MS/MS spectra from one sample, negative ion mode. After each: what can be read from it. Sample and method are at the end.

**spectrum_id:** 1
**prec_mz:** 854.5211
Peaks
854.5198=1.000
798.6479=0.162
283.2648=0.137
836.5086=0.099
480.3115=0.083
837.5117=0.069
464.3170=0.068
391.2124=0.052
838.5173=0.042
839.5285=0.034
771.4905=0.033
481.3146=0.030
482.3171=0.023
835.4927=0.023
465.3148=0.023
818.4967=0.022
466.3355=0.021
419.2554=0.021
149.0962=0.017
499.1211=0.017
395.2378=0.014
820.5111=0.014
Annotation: Precursor loses H2O to 836.5086, 2 H2O to 818.4967. No formula scored well. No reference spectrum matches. RT 474 s.

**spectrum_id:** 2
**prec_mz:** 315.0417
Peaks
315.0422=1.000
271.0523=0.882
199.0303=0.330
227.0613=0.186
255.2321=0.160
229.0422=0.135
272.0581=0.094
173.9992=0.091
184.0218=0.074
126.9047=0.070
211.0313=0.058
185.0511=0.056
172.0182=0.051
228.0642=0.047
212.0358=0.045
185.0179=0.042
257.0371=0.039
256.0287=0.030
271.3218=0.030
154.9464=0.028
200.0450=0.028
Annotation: Precursor loses CO2 to 271.0523. Candidate ion formulas, none certain: C10H11N4O6S- (score 0.20, explains 75%). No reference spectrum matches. RT 471 s.

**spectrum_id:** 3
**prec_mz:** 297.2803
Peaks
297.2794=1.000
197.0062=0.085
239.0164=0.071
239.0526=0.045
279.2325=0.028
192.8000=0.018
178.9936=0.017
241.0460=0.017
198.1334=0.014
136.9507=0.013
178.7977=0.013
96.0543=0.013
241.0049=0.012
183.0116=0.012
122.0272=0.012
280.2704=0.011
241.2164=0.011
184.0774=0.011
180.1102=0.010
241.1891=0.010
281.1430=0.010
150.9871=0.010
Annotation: Precursor loses C4H8 to 241.2164. No formula scored well. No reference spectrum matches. RT 471 s.

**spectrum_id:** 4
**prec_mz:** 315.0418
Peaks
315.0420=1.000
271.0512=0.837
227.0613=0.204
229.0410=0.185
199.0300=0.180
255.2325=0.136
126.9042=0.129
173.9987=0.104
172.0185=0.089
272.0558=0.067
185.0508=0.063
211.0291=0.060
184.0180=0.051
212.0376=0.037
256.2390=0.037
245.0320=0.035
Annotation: Precursor loses CO2 to 271.0512, C3H2O3 to 229.0410. Candidate ion formulas, none certain: C10H11N4O6S- (score 0.35, explains 77%). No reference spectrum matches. RT 476 s.

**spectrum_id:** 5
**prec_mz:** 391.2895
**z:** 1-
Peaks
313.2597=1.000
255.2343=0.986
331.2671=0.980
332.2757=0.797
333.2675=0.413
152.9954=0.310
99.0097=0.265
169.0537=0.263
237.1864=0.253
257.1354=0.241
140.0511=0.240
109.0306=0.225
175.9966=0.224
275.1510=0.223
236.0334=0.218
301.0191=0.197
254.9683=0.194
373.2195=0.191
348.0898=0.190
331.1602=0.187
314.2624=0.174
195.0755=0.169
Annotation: Precursor loses C2H4O2 to 331.2671. No formula scored well. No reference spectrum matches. RT 471 s.

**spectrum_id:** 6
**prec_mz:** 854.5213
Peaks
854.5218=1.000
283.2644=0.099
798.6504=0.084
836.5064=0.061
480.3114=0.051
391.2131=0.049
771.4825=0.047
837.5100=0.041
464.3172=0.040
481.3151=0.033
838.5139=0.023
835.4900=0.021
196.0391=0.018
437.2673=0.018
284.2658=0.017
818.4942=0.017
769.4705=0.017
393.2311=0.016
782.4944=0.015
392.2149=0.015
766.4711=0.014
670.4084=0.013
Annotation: Precursor loses H2O to 836.5064, 2 H2O to 818.4942. No formula scored well. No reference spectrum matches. RT 466 s.

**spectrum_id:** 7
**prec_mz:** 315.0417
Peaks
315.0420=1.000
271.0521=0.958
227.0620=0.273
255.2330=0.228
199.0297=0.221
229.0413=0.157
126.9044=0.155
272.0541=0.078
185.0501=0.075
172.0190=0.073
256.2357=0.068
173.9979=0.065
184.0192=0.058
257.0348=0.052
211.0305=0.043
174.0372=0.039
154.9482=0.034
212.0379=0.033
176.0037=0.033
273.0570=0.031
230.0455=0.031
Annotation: Precursor loses CO2 to 271.0521, C3H2O3 to 229.0413. Candidate ion formulas, none certain: C10H11N4O6S- (score 0.26, explains 72%). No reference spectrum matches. RT 467 s.

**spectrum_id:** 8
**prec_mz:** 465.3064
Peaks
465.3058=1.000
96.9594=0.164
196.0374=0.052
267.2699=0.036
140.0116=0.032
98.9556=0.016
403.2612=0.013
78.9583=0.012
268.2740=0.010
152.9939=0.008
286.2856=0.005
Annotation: Tentatively cholesterol sulfate, CC(C)CCCC(C)C1CCC2C3CC=C4CC(OS(=O)(=O)O)CCC4(C)C3CCC12C or a related isomer (C27H46O4S, [M-H]-). (p = 0.64). RT 466 s.
Candidates for C27H46O4S [M-H]-, with the chance of each: cholesterol sulfate, CC(C)CCCC(C)C1CCC2C3CC=C4CC(OS(=O)(=O)O)CCC4(C)C3CCC12C (25%); something else (75%)
Peak formulas, by exact mass: m/z 96.9594 HO4S-; m/z 267.2699 C18H35O-; m/z 465.3058 precursor

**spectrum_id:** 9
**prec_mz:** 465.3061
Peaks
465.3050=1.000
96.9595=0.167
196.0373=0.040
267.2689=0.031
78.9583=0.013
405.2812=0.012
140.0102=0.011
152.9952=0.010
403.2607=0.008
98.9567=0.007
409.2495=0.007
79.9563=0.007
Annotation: Tentatively cholesterol sulfate, CC(C)CCCC(C)C1CCC2C3CC=C4CC(OS(=O)(=O)O)CCC4(C)C3CCC12C or a related isomer (C27H46O4S, [M-H]-). Class: Steroids and steroid derivatives. (p = 0.64). RT 468 s.
Candidates for C27H46O4S [M-H]-, with the chance of each: cholesterol sulfate, CC(C)CCCC(C)C1CCC2C3CC=C4CC(OS(=O)(=O)O)CCC4(C)C3CCC12C (25%); something else (75%)
Peak formulas, by exact mass: m/z 96.9595 HO4S-; m/z 267.2689 C18H35O-; m/z 405.2812 C25H41O2S-; m/z 465.3050 precursor

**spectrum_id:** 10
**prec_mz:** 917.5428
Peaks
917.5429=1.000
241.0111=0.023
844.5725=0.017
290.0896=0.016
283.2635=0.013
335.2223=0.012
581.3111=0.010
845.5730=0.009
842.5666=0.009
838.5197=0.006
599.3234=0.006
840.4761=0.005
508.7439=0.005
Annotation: Ion C47H82O15P-, likely [M-H]- of C47H83O15P; structure open. (p = 0.78). RT 477 s.
Peak formulas, by exact mass: m/z 241.0111 C6H10O8P-; m/z 283.2635 C18H35O2-; m/z 335.2223 C20H31O4-; m/z 581.3111 C27H50O11P-; m/z 917.5429 precursor

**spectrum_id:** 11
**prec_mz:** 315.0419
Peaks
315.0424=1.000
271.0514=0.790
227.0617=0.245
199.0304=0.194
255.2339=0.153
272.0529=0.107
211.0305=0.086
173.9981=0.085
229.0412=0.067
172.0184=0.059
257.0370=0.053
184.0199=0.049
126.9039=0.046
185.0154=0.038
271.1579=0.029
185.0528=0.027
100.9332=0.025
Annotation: Precursor loses CO2 to 271.0514. Candidate ion formulas, none certain: C10H11N4O6S- (score 0.25, explains 70%). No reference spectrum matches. RT 474 s.

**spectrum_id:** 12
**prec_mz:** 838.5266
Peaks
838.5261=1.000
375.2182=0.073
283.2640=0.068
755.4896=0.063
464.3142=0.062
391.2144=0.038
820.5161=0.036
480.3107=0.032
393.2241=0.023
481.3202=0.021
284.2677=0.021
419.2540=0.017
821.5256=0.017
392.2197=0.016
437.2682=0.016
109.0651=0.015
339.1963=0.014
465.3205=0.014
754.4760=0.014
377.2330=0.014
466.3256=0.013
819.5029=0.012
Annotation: Precursor loses H2O to 820.5161. No formula scored well. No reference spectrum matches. RT 475 s.

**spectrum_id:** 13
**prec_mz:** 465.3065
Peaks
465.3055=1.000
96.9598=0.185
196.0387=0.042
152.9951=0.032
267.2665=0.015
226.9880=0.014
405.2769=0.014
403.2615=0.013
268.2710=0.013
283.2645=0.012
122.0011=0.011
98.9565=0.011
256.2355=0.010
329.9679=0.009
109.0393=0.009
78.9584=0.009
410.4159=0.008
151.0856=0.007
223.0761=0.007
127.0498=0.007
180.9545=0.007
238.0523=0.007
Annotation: Best ion formula, uncertain: C27H45O4S-. (p = 0.66). RT 469 s.
Candidates for C27H46O4S [M-H]-, with the chance of each: cholesterol sulfate, CC(C)CCCC(C)C1CCC2C3CC=C4CC(OS(=O)(=O)O)CCC4(C)C3CCC12C (28%); something else (72%)
Peak formulas, by exact mass: m/z 96.9598 HO4S-; m/z 283.2645 C18H35O2-; m/z 465.3055 precursor

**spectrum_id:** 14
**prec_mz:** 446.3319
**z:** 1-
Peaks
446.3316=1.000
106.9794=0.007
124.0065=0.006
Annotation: Best ion formula, uncertain: C24H48NO4S-. (p = 0.68). RT 476 s.
Candidates for C24H49NO4S [M-H]-, with the chance of each: N-docosanoyltaurine, CCCCCCCCCCCCCCCCCCCCCC(=O)NCCS(=O)(=O)O (40%); something else (60%)
Peak formulas, by exact mass: m/z 106.9794 C2H3O3S-; m/z 124.0065 C2H6NO3S-; m/z 446.3316 precursor

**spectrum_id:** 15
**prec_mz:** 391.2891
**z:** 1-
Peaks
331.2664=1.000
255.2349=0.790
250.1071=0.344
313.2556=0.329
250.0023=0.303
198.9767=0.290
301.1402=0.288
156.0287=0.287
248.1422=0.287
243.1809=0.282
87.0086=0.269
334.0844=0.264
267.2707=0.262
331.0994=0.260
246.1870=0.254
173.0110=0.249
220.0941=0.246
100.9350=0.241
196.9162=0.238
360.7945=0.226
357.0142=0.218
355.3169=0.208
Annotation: Precursor loses C2H4O2 to 331.2664. No formula scored well. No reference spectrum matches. RT 474 s.

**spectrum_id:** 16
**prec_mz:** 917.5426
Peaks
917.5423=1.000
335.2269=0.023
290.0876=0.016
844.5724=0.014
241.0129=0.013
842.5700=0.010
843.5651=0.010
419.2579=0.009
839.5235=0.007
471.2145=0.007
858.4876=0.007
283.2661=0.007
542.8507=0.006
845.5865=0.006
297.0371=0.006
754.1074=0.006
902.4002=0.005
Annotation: Best ion formula, uncertain: C47H82O15P-. RT 475 s.

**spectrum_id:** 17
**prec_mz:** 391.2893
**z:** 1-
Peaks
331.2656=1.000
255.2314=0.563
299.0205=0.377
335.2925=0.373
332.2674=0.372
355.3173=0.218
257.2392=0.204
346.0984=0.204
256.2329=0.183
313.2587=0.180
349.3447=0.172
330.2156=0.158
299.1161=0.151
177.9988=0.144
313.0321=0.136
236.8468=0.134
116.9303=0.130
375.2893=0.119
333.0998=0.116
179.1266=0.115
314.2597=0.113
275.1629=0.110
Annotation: Precursor loses C2H4O2 to 331.2656. No formula scored well. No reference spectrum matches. RT 468 s.

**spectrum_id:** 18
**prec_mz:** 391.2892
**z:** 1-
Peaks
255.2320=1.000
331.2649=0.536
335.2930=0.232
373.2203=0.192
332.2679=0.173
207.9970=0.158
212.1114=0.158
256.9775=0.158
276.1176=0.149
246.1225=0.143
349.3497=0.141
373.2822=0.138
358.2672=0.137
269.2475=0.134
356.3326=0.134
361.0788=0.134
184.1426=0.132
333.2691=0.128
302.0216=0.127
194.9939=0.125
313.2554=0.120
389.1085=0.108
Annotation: Precursor loses C2H4O2 to 331.2649. Candidate ion formulas, none certain: C24H39O4- (score 0.82, explains 30%). The first would be C24H40O4 as [M-H]-. Assuming C24H39O4-: peaks explained: 335.2930 C22H39O2-, 331.2649 C22H35O2-, 313.2554 C22H33O-, 269.2475 C17H33O2-, 255.2320 C16H31O2-. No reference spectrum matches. RT 466 s.

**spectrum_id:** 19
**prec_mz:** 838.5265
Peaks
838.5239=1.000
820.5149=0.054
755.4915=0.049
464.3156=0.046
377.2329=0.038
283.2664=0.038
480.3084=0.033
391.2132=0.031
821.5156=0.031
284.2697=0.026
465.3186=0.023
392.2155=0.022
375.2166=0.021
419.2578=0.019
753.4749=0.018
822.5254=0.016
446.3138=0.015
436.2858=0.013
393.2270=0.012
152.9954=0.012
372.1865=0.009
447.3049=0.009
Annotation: Precursor loses H2O to 820.5149. No formula scored well. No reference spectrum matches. RT 473 s.

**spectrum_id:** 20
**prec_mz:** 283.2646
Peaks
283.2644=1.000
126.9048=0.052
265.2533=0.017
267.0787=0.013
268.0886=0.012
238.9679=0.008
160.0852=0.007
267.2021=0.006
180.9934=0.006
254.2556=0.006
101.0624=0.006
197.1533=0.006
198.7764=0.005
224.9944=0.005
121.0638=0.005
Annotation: Precursor loses H2O to 265.2533. No formula scored well. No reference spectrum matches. RT 474 s.

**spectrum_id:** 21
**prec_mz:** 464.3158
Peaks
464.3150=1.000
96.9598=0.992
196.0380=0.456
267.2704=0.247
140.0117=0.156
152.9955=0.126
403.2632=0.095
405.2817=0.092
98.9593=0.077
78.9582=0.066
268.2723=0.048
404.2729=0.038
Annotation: The ion is C23H47NO6P-. A better scan would help confirm this. RT 466 s.

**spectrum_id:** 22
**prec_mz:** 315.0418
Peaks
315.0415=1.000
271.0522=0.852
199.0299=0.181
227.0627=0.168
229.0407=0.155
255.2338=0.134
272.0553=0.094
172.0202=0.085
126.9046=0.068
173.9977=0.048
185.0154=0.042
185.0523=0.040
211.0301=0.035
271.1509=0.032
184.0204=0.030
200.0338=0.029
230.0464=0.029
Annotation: Precursor loses CO2 to 271.0522, C3H2O3 to 229.0407. Candidate ion formulas, none certain: C10H11N4O6S- (score 0.28, explains 74%). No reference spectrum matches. RT 473 s.

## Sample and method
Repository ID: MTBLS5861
